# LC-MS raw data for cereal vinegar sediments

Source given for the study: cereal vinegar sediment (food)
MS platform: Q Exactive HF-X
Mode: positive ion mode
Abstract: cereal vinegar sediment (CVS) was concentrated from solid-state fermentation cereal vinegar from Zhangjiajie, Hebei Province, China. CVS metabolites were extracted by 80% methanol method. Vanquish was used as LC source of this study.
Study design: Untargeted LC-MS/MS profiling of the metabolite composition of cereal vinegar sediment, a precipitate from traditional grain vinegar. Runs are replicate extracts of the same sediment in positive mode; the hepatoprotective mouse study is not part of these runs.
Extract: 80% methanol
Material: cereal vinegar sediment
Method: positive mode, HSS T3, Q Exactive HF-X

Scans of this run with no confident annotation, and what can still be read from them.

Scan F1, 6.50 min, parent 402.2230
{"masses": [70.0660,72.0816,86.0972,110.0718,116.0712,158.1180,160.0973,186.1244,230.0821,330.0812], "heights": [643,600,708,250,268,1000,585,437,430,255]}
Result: Fragments with one fitting formula: 160.0973 C7H14NO3+, 158.1180 C8H16NO2+, 116.0712 C5H10NO2+, 110.0718 C5H8N3+, 86.0972 C5H12N+, 72.0816 C4H10N+, 70.0660 C4H8N+. Ranked ion formulas (unconfirmed): C18H32N3O7+ 0.33.

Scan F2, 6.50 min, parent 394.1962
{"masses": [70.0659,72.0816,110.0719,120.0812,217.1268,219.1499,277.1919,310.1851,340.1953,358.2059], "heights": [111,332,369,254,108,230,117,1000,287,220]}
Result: Tentative composition C17H29N3NaO6+. Another ion of the same compound would help confirm this.

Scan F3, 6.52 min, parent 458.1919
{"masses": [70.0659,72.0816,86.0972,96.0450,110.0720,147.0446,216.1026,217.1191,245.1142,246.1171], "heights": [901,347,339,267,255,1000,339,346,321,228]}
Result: Fragments with one fitting formula: 110.0720 C5H8N3+, 96.0450 C5H6NO+, 86.0972 C5H12N+, 72.0816 C4H10N+, 70.0659 C4H8N+.

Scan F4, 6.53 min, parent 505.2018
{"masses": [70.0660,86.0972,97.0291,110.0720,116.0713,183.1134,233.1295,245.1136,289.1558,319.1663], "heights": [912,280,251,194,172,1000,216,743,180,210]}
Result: Fragments with one fitting formula: 116.0713 C5H10NO2+, 110.0720 C5H8N3+, 97.0291 C5H5O2+, 86.0972 C5H12N+, 70.0660 C4H8N+.

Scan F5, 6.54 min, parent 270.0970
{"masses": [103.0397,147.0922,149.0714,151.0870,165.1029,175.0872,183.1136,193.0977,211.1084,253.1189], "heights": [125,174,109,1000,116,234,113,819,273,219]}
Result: Fragments with one fitting formula: 165.1029 C9H13N2O+, 151.0870 C8H11N2O+, 147.0922 C9H11N2+, 103.0397 C4H7O3+.

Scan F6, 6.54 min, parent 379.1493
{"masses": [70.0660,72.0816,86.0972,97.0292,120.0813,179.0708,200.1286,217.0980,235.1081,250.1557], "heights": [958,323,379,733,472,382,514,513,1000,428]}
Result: Likely metal adduct ion. Estimated probability 0.50.

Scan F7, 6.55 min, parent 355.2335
{"masses": [70.0659,72.0816,86.0972,116.0711,126.0556,164.1070,199.1811,229.0982,307.1670,337.1385], "heights": [277,107,1000,105,309,98,393,97,225,94], "label": ["C4H8N+","C4H10N+","C5H12N+","C5H10NO2+","C6H8NO2+","C10H14NO+","C11H23N2O+","","",""]}
Result: Tentative composition C17H31N4O4+. Estimated probability 0.72.

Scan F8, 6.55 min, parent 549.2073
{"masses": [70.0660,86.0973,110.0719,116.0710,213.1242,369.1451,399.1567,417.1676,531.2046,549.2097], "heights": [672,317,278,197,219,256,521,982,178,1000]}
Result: Precursor loses C5H8O4 to 417.1676, C6H12O6 to 369.1451. Fragments with one fitting formula: 116.0710 C5H10NO2+, 110.0719 C5H8N3+, 86.0973 C5H12N+, 70.0660 C4H8N+.

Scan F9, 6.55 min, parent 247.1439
{"masses": [70.0659,81.0343,84.0452,86.0972,111.0447,136.0762,137.1078,175.0187,202.0866,247.1437], "heights": [233,1000,175,248,374,498,227,180,182,543], "label": ["C4H8N+","C5H5O+","C4H6NO+","C5H12N+","C6H7O2+","C8H10NO+","C8H13N2+","","C12H12NO2+ (loss of C2H7N)","precursor"]}
Result: Tentative composition C14H19N2O2+. Estimated probability 0.72.

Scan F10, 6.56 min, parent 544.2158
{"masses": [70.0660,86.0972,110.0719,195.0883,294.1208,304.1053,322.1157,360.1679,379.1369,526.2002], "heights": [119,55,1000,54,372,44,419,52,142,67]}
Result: Fragments with one fitting formula: 110.0719 C5H8N3+, 86.0972 C5H12N+, 70.0660 C4H8N+.

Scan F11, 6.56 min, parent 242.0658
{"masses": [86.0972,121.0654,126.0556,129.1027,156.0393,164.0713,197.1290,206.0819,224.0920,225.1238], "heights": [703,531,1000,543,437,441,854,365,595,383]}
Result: Fragments with one fitting formula: 126.0556 C6H8NO2+, 86.0972 C5H12N+.

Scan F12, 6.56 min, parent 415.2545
{"masses": [70.0660,72.0816,86.0973,116.0713,144.1023,169.1341,173.0926,183.1497,197.1291,211.1449], "heights": [1000,403,524,342,302,850,441,490,761,341], "label": ["C4H8N+","C4H10N+","C5H12N+","C5H10NO2+","C7H14NO2+","C9H17N2O+","C7H13N2O3+","C10H19N2O+","C10H17N2O2+","C11H19N2O2+"]}
Result: Ion C19H35N4O6+, likely [M+H]+ of C19H34N4O6; structure open. Class: Polypeptides. Estimated probability 0.78.

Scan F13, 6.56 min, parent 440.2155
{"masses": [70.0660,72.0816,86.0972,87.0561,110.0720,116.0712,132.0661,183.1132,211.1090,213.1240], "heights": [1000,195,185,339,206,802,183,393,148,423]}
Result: Fragments with one fitting formula: 132.0661 C5H10NO3+, 116.0712 C5H10NO2+, 110.0720 C5H8N3+, 87.0561 C3H7N2O+, 86.0972 C5H12N+, 72.0816 C4H10N+, 70.0660 C4H8N+. Ranked ion formulas (unconfirmed): C22H31N3NaO5+ 0.10.

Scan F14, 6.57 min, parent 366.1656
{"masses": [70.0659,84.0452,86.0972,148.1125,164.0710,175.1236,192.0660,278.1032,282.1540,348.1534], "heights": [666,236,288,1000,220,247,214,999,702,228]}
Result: Fragments with one fitting formula: 148.1125 C10H14N+, 86.0972 C5H12N+, 84.0452 C4H6NO+, 70.0659 C4H8N+.

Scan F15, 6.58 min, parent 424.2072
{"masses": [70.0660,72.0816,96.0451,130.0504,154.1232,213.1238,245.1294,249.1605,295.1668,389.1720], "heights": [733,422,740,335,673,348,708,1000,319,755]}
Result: Precursor loses H2O + NH3 to 389.1720, C5H7NO3 to 295.1668. Fragments with one fitting formula: 154.1232 C9H16NO+, 130.0504 C5H8NO3+, 96.0451 C5H6NO+, 72.0816 C4H10N+, 70.0660 C4H8N+. Ranked ion formulas (unconfirmed): C20H30N3O7+ 0.43.

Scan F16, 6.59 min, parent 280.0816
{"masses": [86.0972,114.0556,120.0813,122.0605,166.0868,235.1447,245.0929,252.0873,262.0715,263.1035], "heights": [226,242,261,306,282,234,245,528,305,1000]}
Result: Precursor loses H2O to 262.0715, CO to 252.0873. Fragments with one fitting formula: 122.0605 C7H8NO+, 120.0813 C8H10N+, 114.0556 C5H8NO2+, 86.0972 C5H12N+.

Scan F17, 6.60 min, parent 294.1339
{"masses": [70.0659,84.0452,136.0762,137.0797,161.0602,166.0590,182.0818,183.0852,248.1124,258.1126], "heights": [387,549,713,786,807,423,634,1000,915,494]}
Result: Ion C15H20NO5+, likely [M+H]+ of C15H19NO5; structure open.

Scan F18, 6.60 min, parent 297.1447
{"masses": [70.0660,86.0973,96.0451,106.0506,110.0719,138.0667,166.0621,269.1593,279.1385,297.1458], "heights": [125,135,368,115,447,99,296,125,172,1000], "label": ["C4H8N+","C5H12N+","C5H6NO+","C3H8NO3+","","","","","","precursor"]}
Result: Tentative composition C14H21N2O5+. A better scan would help confirm this. Estimated probability 0.86.

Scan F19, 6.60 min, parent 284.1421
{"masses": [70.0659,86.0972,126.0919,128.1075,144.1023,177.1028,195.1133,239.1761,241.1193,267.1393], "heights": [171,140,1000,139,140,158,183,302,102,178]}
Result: Fragments with one fitting formula: 144.1023 C7H14NO2+, 128.1075 C7H14NO+, 126.0919 C7H12NO+, 86.0972 C5H12N+, 70.0659 C4H8N+.

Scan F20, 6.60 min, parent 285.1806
{"masses": [70.0660,86.0972,126.0919,128.1075,144.1025,177.1030,195.1134,239.1762,267.1402,285.1833], "heights": [236,141,1000,124,132,185,211,263,202,492], "label": ["C4H8N+","C5H12N+","C7H12NO+","C7H14NO+","C7H14NO2+","","C10H15N2O2+ (loss of C4H10O2)","C13H23N2O2+ (loss of CH2O2)","","precursor"]}
Result: Ion C14H25N2O4+, likely [M+H]+ of C14H24N2O4; structure open. Estimated probability 0.86.

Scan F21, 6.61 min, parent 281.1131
{"masses": [120.0812,122.0605,166.0867,200.0714,227.0820,235.1451,245.0929,263.1034,263.1382,281.1161], "heights": [155,377,178,79,83,249,243,1000,110,158], "label": ["C8H10N+","C7H8NO+","C9H12NO2+","C12H10NO2+ (loss of CH7NO3)","C13H11N2O2+ (loss of 3 H2O)","","C13H13N2O3+ (loss of 2 H2O)","C13H15N2O4+ (loss of H2O)","","precursor"]}
Result: Likely Asp-Phe, NC(CC(=O)O)C(=O)NC(Cc1ccccc1)C(=O)O or a close isomer (C13H16N2O5, [M+H]+). Estimated probability 0.80.
Chance of each structure for C13H16N2O5 [M+H]+: 0.80 Asp-Phe, NC(CC(=O)O)C(=O)NC(Cc1ccccc1)C(=O)O; 0.20 other

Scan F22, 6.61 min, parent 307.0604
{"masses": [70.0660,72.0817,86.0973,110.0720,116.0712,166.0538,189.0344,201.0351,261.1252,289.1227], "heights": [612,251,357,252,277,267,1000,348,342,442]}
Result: Fragments with one fitting formula: 116.0712 C5H10NO2+, 110.0720 C5H8N3+, 86.0973 C5H12N+, 70.0660 C4H8N+.

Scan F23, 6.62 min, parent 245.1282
{"masses": [70.0659,72.0816,81.0343,120.0814,142.0326,170.0275,199.1259,227.1223,245.1309], "heights": [1000,43,109,68,313,94,61,41,925], "label": ["C4H8N+","C4H10N+","C5H5O+","C8H10N+","","","","","precursor"]}
Result: Ion C14H17N2O2+, likely [M+H]+ of C14H16N2O2; structure open. Class: Carboxylic acids and derivatives. Estimated probability 0.74.
Chance of each structure for C14H16N2O2 [M+H]+: 0.43 cyclo(L-Phe-D-Pro), O=C1NC(Cc2ccccc2)C(=O)N2CCCC12; 0.57 other

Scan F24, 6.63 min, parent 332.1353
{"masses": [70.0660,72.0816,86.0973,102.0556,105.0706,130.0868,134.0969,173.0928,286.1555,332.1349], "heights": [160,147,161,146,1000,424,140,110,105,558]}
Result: Fragments with one fitting formula: 173.0928 C7H13N2O3+, 134.0969 C9H12N+, 130.0868 C6H12NO2+, 105.0706 C8H9+, 102.0556 C4H8NO2+, 86.0973 C5H12N+, 72.0816 C4H10N+, 70.0660 C4H8N+. Ranked ion formulas (unconfirmed): C15H18N5O4+ 0.32.

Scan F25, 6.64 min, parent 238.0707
{"masses": [84.0451,109.0290,114.0555,142.0503,164.0710,192.0662,192.1390,193.0861,220.0976,238.0719], "heights": [108,229,332,1000,203,167,179,246,95,170], "label": ["C4H6NO+","C6H5O2+","C5H8NO2+","C6H8NO3+ (loss of C5H4O2)","C9H10NO2+ (loss of C2H2O3)","C10H10NO3+ (loss of CH2O2)","","","","precursor"]}
Result: [M+H]+ of C11H11NO5; a weak lead is O=C(CN1C(=O)CCC1C(=O)O)c1ccco1 or something close to it. Estimated probability 0.52.
Chance of each structure for C11H11NO5 [M+H]+: 0.33 O=C(CN1C(=O)CCC1C(=O)O)c1ccco1; 0.67 other

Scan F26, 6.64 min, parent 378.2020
{"masses": [70.0659,72.0816,86.0971,128.0711,169.1341,193.0864,197.1289,235.1449,279.1349,360.1507], "heights": [1000,157,121,507,418,277,141,359,958,72], "label": ["C4H8N+","C4H10N+","C5H12N+","C6H10NO2+","C9H17N2O+","C11H13O3+","C10H17N2O2+","C13H19N2O2+","C14H19N2O4+ (loss of C5H9NO)",""]}
Result: Ion C19H28N3O5+, likely [M+H]+ of C19H27N3O5; structure open. A better scan would help confirm this. Estimated probability 0.86.
Chance of each structure for C19H27N3O5 [M+H]+: 0.30 Pro-Val-Tyr, CC(C)C(NC(=O)C1CCCN1)C(=O)NC(Cc1ccc(O)cc1)C(=O)O; 0.70 other

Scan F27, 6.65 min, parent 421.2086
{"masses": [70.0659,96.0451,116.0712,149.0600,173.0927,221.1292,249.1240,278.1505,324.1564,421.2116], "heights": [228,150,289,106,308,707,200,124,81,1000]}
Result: Fragments with one fitting formula: 173.0927 C7H13N2O3+, 116.0712 C5H10NO2+, 96.0451 C5H6NO+, 70.0659 C4H8N+.

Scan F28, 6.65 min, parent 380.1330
{"masses": [70.0660,72.0816,120.0815,178.0867,186.0921,202.0868,230.0820,237.1242,248.0924,380.1349], "heights": [198,106,100,208,131,321,235,104,1000,167], "label": ["C4H8N+","C4H10N+","C8H10N+","C10H12NO2+","C12H12NO+","C12H12NO2+","C13H12NO3+","","C13H14NO4+","precursor"]}
Result: Tentative composition C18H22NO8+. Estimated probability 0.78.

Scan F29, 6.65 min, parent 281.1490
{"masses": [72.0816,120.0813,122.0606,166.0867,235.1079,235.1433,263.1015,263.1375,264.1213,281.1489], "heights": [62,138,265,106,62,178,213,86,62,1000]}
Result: Precursor loses C2H6O to 235.1079. Fragments with one fitting formula: 122.0606 C7H8NO+, 120.0813 C8H10N+, 72.0816 C4H10N+.

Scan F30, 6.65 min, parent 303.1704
{"masses": [70.0660,72.0816,81.0343,105.0706,110.0718,134.0970,158.1181,161.1081,177.1392,303.1727], "heights": [97,79,105,189,83,109,1000,95,358,709], "label": ["C4H8N+","C4H10N+","C5H5O+","C8H9+","","C9H12N+","C8H16NO2+","C10H13N2+","C11H17N2+","precursor"]}
Result: Tentative composition C17H23N2O3+. Estimated probability 0.74.
